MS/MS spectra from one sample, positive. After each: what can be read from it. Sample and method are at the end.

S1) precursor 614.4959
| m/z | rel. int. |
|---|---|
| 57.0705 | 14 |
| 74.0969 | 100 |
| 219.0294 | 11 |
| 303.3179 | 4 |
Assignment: Fragments with one fitting formula: 74.0969 C4H12N+. Tentative formulas, best first: C33H69NNaO7+, score 0.12. Eluted at 7.7 min.

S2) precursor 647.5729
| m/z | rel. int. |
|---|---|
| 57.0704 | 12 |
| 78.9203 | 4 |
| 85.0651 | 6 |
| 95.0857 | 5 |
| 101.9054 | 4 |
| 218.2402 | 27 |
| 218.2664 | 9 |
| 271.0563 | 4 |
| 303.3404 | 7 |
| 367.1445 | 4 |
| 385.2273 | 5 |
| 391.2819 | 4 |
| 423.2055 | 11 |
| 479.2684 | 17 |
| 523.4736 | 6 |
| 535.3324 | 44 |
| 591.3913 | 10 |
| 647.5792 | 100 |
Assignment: Fragments with one fitting formula: 95.0857 C7H11+, 85.0651 C5H9O+, 57.0704 C4H9+. Eluted at 7.8 min.

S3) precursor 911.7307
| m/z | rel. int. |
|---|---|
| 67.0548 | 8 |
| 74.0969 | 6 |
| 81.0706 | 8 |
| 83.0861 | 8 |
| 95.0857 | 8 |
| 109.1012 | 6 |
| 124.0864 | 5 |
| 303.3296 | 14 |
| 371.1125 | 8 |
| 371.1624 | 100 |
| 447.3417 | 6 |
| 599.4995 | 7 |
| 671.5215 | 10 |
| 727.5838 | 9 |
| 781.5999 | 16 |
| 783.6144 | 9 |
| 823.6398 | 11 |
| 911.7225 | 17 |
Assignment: Fragments with one fitting formula: 109.1012 C8H13+, 95.0857 C7H11+, 83.0861 C6H11+, 74.0969 C4H12N+. Eluted at 8.0 min.

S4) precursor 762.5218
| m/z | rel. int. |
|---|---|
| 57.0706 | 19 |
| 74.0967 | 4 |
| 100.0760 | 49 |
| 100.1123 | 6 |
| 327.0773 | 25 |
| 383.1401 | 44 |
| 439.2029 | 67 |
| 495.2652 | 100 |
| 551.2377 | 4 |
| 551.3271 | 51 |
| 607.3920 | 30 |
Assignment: Fragments with one fitting formula: 100.1123 C6H14N+, 100.0760 C5H10NO+. Eluted at 8.0 min.

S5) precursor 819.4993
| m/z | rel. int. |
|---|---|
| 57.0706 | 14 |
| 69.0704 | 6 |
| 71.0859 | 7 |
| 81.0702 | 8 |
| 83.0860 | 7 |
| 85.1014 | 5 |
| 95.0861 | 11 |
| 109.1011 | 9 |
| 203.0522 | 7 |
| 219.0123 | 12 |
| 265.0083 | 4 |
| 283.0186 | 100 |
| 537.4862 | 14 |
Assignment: Fragments with one fitting formula: 109.1011 C8H13+, 95.0861 C7H11+, 83.0860 C6H11+, 81.0702 C6H9+, 71.0859 C5H11+, 69.0704 C5H9+. Eluted at 8.1 min.

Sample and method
Organism or sample type: Streptomyces sp.
Instrument: Q Exactive HF
Method: high mass range acquisition
Study: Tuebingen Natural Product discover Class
